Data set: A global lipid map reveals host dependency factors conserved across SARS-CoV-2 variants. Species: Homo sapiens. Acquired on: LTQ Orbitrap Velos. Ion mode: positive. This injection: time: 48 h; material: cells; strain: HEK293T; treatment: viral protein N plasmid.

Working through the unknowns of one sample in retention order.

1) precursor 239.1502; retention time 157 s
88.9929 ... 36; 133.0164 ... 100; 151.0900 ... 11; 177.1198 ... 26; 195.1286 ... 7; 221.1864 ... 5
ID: Ion formula C10H23O6+; adduct and structure open. This scan alone may not settle the call. Some main peaks are unassigned, so the spectrum may be mixed.

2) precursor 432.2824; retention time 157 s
90.0663 ... 3; 115.0568 ... 18; 133.0866 ... 100 "C6H13O3+ (piece *CCOCCOCCO)"; 159.0834 ... 14; 163.0303 ... 3; 177.1127 ... 24 "C8H17O4+ (piece *CCOCCOCCOCCO)"; 179.1767 ... 3; 185.8997 ... 3; 203.1095 ... 7; 214.8379 ... 3; 219.0943 ... 3; 221.1396 ... 3; 239.1519 ... 3; 263.7750 ... 3; 327.2062 ... 4; 415.2540 ... 12
ID: Likely Nonaethylene glycol, OCCOCCOCCOCCOCCOCCOCCOCCOCCO (C18H38O10, [M+NH4]+). Likely class: Organooxygen compounds. This scan alone may not settle the call.
Ranked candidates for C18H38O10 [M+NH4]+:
  Nonaethylene glycol, OCCOCCOCCOCCOCCOCCOCCOCCOCCO (73%)
  other (27%)

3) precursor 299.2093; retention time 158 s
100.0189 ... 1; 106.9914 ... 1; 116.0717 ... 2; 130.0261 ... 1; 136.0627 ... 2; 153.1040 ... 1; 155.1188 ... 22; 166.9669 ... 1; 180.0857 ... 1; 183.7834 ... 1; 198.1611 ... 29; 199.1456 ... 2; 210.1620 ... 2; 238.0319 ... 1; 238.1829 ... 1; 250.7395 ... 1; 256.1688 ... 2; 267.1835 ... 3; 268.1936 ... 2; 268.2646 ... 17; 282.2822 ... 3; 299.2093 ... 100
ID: Small ions: 155.1188 C8H15N2O+. No confident formula. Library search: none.

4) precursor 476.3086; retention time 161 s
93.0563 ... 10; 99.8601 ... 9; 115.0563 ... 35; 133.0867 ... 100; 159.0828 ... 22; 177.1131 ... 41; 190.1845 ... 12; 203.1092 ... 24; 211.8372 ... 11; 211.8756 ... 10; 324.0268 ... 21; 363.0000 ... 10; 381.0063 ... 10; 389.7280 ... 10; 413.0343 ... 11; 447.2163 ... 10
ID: Tentative composition C20H46NO11+. This scan alone may not settle the call.

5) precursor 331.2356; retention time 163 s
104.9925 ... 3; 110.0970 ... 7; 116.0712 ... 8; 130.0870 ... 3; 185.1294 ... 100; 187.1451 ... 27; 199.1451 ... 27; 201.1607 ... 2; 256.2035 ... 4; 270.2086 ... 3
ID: Tentative formulas, best first: C15H31N4O4+ (score 0.78, explains 87%). Top candidate: [M+H]+ of C15H30N4O4. If C15H31N4O4+: fragment formulas: 256.2035 C13H26N3O2+, 199.1451 C10H19N2O2+, 187.1451 C9H19N2O2+, 185.1294 C9H17N2O2+, 116.0712 C5H10NO2+, 110.0970 C7H12N+. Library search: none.

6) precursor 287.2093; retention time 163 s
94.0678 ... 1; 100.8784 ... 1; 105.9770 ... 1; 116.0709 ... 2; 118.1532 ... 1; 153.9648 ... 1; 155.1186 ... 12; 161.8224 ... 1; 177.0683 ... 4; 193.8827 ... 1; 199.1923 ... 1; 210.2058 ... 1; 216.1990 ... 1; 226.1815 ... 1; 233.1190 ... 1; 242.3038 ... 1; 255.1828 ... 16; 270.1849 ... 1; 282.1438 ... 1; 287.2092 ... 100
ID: Losses from the precursor: CH4O to 255.1828. Tentative formulas, best first: C13H27N4O3+ (score 0.83, explains 45%). Top candidate: [M+H]+ of C13H26N4O3. If C13H27N4O3+: peaks explained: 255.1828 C12H23N4O2+, 199.1923 C10H23N4+, 155.1186 C8H15N2O+, 116.0709 C5H10NO2+. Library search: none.

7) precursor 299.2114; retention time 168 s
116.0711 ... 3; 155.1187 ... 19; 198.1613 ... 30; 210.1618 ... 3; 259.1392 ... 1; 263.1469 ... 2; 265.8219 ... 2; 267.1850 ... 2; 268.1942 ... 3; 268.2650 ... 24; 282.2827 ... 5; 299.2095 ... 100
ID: Small ions: 155.1187 C8H15N2O+. No confident formula. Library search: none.

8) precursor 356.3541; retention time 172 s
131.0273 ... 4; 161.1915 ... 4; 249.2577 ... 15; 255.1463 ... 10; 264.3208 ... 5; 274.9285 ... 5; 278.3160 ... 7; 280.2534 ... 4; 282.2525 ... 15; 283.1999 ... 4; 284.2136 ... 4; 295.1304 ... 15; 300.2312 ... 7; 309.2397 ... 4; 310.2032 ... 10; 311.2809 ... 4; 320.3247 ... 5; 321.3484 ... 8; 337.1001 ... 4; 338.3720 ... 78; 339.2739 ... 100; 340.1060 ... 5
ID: Tentative composition C22H46NO2+. Some main peaks are unassigned, so the spectrum may be mixed.

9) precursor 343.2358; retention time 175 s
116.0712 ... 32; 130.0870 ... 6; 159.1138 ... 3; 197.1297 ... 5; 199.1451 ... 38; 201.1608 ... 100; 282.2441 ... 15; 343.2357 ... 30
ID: Tentative formulas, best first: C16H31N4O4+ (score 0.75, explains 88%). Top candidate: [M+H]+ of C16H30N4O4. If C16H31N4O4+: fragment formulas: 201.1608 C10H21N2O2+, 199.1451 C10H19N2O2+, 197.1297 C10H17N2O2+, 130.0870 C6H12NO2+, 116.0712 C5H10NO2+. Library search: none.

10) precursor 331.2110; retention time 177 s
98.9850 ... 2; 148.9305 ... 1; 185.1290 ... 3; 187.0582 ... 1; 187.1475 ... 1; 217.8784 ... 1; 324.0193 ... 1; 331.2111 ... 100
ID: Ion formula C15H32NaO6+; adduct and structure open. This ion alone may not settle the call.

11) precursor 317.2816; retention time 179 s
103.9398 ... 2; 128.9545 ... 2; 234.9188 ... 2; 256.2286 ... 100 "C15H30NO2+ (C2H7NO lost)"; 317.2816 ... 46 "precursor"
ID: Tentative composition C17H37N2O3+. This ion alone may not settle the call.

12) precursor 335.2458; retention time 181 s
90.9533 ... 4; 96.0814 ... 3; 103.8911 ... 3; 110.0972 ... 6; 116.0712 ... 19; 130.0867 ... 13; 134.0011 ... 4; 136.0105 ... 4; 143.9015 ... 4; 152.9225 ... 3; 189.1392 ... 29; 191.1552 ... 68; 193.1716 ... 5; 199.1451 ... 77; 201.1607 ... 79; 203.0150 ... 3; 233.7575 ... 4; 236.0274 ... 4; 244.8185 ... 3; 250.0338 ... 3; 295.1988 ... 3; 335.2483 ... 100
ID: Small ions: 130.0867 C6H12NO2+, 116.0712 C5H10NO2+, 110.0972 C7H12N+. Tentative formulas, best first: C18H31N4O2+ (score 0.46, explains 66%). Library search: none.

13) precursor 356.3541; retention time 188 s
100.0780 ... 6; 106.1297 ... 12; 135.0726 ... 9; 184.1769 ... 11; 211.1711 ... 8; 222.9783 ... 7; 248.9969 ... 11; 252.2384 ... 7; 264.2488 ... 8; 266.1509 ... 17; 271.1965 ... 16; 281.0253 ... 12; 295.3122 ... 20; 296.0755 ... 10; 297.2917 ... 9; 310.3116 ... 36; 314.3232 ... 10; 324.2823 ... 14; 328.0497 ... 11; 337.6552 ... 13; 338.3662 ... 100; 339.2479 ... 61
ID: Tentative composition C22H46NO2+. Some main peaks are unassigned, so the spectrum may be mixed.

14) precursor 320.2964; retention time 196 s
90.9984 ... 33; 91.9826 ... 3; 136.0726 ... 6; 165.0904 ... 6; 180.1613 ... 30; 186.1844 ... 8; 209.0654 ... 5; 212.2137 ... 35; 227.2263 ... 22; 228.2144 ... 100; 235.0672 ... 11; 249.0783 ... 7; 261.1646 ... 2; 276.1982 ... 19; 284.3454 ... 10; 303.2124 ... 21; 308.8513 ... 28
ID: Tentative composition C21H38NO+. This scan alone may not settle the call. Some main peaks are unassigned, so the spectrum may be mixed.

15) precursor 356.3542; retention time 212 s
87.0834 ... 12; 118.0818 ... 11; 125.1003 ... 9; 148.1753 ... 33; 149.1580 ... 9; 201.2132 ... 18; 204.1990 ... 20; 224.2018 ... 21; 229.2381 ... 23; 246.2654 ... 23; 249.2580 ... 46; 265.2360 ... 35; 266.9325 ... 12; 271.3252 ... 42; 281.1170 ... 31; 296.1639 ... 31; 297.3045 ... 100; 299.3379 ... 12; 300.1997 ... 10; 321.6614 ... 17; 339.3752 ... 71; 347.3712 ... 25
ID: Tentative composition C22H46NO2+. Some main peaks are unassigned, so the spectrum may be mixed.

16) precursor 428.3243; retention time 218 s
111.1372 ... 3; 113.8478 ... 3; 117.0917 ... 8 "C6H13O2+"; 121.0495 ... 3; 129.1282 ... 15 "C8H17O+"; 131.0704 ... 3; 133.0866 ... 100 "C6H13O3+"; 140.8287 ... 3; 166.0452 ... 3; 173.1543 ... 23 "C10H21O2+"; 177.1131 ... 30 "C8H17O4+"; 177.8955 ... 3; 217.1812 ... 10 "C12H25O3+"; 222.1245 ... 3; 248.0775 ... 3; 324.0181 ... 4; 327.2018 ... 9; 411.2967 ... 11 "C20H43O8+ (NH3 lost)"
ID: Tentatively CCCCCCOCCOCCOCCOCCOCCOCCOCCO (C20H42O8, [M+NH4]+). Likely class: Organooxygen compounds.
Ranked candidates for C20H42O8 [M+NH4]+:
  CCCCCCOCCOCCOCCOCCOCCOCCOCCO (51%)
  CCC(C)CCOCCOCCOCCOCCOCCOCCOCCO (10%)
  CC(C)(C)CCOCCOCCOCCOCCOCCOCCOCCO (6%)
  CCCC(C)COCCOCCOCCOCCOCCOCCOCCO (3%)
  other (30%)

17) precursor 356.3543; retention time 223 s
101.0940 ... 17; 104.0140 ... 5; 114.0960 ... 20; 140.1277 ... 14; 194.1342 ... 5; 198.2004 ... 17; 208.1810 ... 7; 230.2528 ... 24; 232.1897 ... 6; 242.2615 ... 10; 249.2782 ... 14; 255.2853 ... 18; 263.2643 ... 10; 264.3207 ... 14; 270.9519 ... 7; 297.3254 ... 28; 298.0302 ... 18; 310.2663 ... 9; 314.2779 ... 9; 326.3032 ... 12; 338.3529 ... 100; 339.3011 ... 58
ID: Tentative composition C22H46NO2+. This scan alone may not settle the call. Some main peaks are unassigned, so the spectrum may be mixed.

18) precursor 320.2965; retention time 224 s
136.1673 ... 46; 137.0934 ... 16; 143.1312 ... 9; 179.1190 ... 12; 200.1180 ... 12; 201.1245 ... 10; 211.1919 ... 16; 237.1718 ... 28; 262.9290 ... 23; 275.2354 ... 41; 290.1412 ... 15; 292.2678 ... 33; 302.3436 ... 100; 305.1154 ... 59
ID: Tentative composition C21H38NO+. This scan alone may not settle the call. Some main peaks are unassigned, so the spectrum may be mixed.

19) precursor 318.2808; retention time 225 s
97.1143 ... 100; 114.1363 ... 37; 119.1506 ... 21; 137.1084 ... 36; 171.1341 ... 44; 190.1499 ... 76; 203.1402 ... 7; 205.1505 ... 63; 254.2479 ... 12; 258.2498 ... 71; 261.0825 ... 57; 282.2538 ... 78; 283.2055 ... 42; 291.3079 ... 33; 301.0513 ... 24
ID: Ion formula C21H36NO+; adduct and structure open. This scan alone may not settle the call. Some main peaks are unassigned, so the spectrum may be mixed.

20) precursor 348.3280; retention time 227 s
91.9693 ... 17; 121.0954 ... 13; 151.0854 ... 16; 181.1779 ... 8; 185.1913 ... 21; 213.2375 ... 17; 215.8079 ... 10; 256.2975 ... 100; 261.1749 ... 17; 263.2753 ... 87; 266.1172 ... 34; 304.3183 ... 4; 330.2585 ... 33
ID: Tentative composition C23H42NO+. This scan alone may not settle the call.

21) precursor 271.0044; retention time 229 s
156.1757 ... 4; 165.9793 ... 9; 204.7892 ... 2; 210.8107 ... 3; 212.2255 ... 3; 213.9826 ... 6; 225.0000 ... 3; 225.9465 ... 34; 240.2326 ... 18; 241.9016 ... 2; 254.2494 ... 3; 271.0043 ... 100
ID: Reads as inorganic or metal-containing ion.

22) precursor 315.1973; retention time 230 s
100.0092 ... 2; 119.0461 ... 2; 155.9753 ... 2; 183.1338 ... 2; 187.1130 ... 49 "C13H15O+"; 199.1135 ... 2; 221.1970 ... 2; 227.1430 ... 2; 254.2130 ... 11; 266.2494 ... 2; 269.1917 ... 10 "C19H25O+ (CH2O2 lost)"; 273.3303 ... 2; 284.2587 ... 6; 297.2900 ... 3; 315.1971 ... 100 "precursor"
ID: Tentative composition C20H27O3+. This scan alone may not settle the call.
Ranked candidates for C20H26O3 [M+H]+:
  CC(C)c1ccc2c(c1)C(=O)CC1C(C)(C(=O)O)CCCC21C (10%)
  other (90%)
